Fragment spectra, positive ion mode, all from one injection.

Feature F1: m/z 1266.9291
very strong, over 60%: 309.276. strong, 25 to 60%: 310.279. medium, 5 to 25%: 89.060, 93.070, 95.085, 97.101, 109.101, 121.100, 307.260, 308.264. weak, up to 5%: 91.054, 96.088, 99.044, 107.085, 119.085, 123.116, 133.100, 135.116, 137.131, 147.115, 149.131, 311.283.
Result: By mass alone: 121.100 C9H13+, 109.101 C8H13+, 97.101 C7H13+, 95.085 C7H11+, 93.070 C7H9+, 89.060 C4H9O2+. Eluted at 19.9 min.

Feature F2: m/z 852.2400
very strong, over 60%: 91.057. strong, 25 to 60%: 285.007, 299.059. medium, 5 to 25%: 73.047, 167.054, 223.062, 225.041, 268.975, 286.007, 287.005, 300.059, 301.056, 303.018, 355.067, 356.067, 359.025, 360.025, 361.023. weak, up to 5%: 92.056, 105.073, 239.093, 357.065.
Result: Reads as siloxane background ion. (p = 0.95). Eluted at 19.9 min.

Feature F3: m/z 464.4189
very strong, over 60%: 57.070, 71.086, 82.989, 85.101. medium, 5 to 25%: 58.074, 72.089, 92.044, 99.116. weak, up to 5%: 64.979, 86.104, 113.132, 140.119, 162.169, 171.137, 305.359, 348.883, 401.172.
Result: Tentative composition C26H59NO3P+. Another ion of the same compound would help confirm this. (p = 0.89). Eluted at 19.9 min.
Assigned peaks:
  57.070: C4H9+
  71.086: C5H11+
  82.989: H4O3P+
  85.101: C6H13+
  99.116: C7H15+

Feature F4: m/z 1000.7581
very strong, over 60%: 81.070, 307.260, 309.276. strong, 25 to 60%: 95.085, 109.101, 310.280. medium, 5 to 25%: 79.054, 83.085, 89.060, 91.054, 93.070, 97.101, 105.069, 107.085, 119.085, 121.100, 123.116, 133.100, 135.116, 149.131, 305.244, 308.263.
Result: By mass alone: 149.131 C11H17+, 135.116 C10H15+, 133.100 C10H13+, 123.116 C9H15+, 121.100 C9H13+, 119.085 C9H11+, 109.101 C8H13+, 107.085 C8H11+, 105.069 C8H9+, 97.101 C7H13+, 95.085 C7H11+, 93.070 C7H9+, 91.054 C7H7+, 89.060 C4H9O2+, 83.085 C6H11+, 81.070 C6H9+, 79.054 C6H7+. Eluted at 19.9 min.

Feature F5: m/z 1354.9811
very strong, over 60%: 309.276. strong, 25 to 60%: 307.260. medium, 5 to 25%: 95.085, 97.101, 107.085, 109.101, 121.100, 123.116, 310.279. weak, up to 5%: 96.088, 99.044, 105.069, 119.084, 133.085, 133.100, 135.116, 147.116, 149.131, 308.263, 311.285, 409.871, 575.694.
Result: By mass alone: 123.116 C9H15+, 121.100 C9H13+, 109.101 C8H13+, 107.085 C8H11+, 97.101 C7H13+, 95.085 C7H11+. Eluted at 19.9 min.

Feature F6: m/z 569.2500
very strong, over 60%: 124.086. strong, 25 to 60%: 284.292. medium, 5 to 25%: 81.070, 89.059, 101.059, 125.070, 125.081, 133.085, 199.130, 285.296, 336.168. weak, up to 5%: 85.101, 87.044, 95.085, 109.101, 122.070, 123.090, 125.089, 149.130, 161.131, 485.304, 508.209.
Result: By mass alone: 125.081 C5H9N4+, 125.070 C6H9N2O+, 124.086 C6H10N3+, 101.059 C5H9O2+, 89.059 C4H9O2+, 81.070 C6H9+. Eluted at 19.9 min.

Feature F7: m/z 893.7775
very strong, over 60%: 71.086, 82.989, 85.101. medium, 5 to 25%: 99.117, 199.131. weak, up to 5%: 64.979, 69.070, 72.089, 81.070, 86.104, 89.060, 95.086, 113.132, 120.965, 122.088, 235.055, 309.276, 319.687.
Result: By mass alone: 99.117 C7H15+, 85.101 C6H13+, 71.086 C5H11+. Eluted at 19.9 min.

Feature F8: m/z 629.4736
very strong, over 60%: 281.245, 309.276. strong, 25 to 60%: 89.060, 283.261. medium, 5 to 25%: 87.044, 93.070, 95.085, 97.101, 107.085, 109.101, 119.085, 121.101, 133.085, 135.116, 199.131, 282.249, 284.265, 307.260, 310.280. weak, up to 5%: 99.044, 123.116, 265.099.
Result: By mass alone: 135.116 C10H15+, 133.085 C6H13O3+, 121.101 C9H13+, 119.085 C9H11+, 109.101 C8H13+, 107.085 C8H11+, 97.101 C7H13+, 95.085 C7H11+, 93.070 C7H9+, 89.060 C4H9O2+, 87.044 C4H7O2+. Often a marker: 89.060 (polyethylene glycol unit); isomers are possible. Eluted at 20.0 min.

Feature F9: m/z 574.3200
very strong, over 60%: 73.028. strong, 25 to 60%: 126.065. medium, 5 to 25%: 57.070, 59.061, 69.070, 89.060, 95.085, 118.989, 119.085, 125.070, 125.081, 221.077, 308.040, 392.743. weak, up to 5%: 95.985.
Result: By mass alone: 126.065 C5H8N3O+, 125.081 C5H9N4+, 125.070 C6H9N2O+, 119.085 C9H11+, 95.085 C7H11+, 89.060 C4H9O2+, 73.028 C3H5O2+, 69.070 C5H9+, 59.061 C2H7N2+. Eluted at 20.0 min.

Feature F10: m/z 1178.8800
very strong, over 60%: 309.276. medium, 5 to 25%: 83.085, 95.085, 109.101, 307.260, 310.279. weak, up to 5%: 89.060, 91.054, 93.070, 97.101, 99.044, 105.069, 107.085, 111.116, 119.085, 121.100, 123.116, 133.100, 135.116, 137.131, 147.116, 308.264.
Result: By mass alone: 109.101 C8H13+, 95.085 C7H11+, 83.085 C6H11+. Eluted at 20.0 min.

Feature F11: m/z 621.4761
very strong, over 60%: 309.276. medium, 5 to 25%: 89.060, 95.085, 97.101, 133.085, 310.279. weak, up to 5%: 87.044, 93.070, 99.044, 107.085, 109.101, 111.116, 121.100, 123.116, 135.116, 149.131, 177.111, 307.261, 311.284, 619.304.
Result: By mass alone: 133.085 C6H13O3+, 97.101 C7H13+, 95.085 C7H11+, 89.060 C4H9O2+. Eluted at 20.0 min.

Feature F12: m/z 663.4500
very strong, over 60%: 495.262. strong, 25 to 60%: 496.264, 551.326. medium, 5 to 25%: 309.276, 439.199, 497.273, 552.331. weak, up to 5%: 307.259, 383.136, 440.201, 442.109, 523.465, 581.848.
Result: Tentatively Tris(2,4-di-tert-butylphenyl)phosphate, CC(C)(C)c1ccc(OP(=O)(Oc2ccc(C(C)(C)C)cc2C(C)(C)C)Oc2ccc(C(C)(C)C)cc2C(C)(C)C)c(C(C)(C)C)c1 (C42H63O4P, [M+H]+). Class: Organic phosphoric acids and derivatives. (p = 0.65). Eluted at 20.0 min.
Assigned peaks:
  495.262: C30H40O4P+
  551.326: C34H48O4P+
Chance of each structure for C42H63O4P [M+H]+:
  Tris(2,4-di-tert-butylphenyl)phosphate, CC(C)(C)c1ccc(OP(=O)(Oc2ccc(C(C)(C)C)cc2C(C)(C)C)Oc2ccc(C(C)(C)C)cc2C(C)(C)C)c(C(C)(C)C)c1 65%
  other 35%

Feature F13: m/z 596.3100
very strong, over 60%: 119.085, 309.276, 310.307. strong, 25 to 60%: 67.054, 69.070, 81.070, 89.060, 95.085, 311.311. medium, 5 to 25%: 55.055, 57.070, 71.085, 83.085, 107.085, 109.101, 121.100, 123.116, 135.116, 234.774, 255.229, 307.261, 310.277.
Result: By mass alone: 135.116 C10H15+, 123.116 C9H15+, 121.100 C9H13+, 119.085 C9H11+, 109.101 C8H13+, 107.085 C8H11+, 95.085 C7H11+, 89.060 C4H9O2+, 83.085 C6H11+, 81.070 C6H9+, 71.085 C5H11+, 69.070 C5H9+, 67.054 C5H7+. Often a marker: 89.060 (polyethylene glycol unit); isomers are possible. Eluted at 20.0 min.

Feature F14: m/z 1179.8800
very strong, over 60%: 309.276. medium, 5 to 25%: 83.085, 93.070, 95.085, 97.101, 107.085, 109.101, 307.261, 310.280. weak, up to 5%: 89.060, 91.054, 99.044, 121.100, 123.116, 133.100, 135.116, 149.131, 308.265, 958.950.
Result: By mass alone: 109.101 C8H13+, 107.085 C8H11+, 97.101 C7H13+, 95.085 C7H11+, 93.070 C7H9+, 83.085 C6H11+. Eluted at 20.0 min.

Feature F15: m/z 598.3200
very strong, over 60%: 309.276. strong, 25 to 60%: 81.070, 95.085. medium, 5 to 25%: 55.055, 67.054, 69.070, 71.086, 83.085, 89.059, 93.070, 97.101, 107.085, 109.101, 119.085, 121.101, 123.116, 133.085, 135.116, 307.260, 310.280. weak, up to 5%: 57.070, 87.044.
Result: By mass alone: 135.116 C10H15+, 133.085 C6H13O3+, 123.116 C9H15+, 121.101 C9H13+, 119.085 C9H11+, 109.101 C8H13+, 107.085 C8H11+, 97.101 C7H13+, 95.085 C7H11+, 93.070 C7H9+, 89.059 C4H9O2+, 83.085 C6H11+, 81.070 C6H9+, 71.086 C5H11+, 69.070 C5H9+, 67.054 C5H7+, 55.055 C4H7+. Often a marker: 89.059 (polyethylene glycol unit); isomers are possible. Ranked ion formulas (unconfirmed): C27H52NO11S+ (score 0.15, explains 94%); C30H48NO11+ (score 0.12, explains 94%). Eluted at 20.1 min.

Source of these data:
Organism or sample type: Theonella swinhoei
Instrument: Q Exactive
Study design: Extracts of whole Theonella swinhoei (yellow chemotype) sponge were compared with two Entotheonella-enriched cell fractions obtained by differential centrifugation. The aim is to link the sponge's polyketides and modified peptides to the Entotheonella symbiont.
Run details: strain: yellow chemotype
Data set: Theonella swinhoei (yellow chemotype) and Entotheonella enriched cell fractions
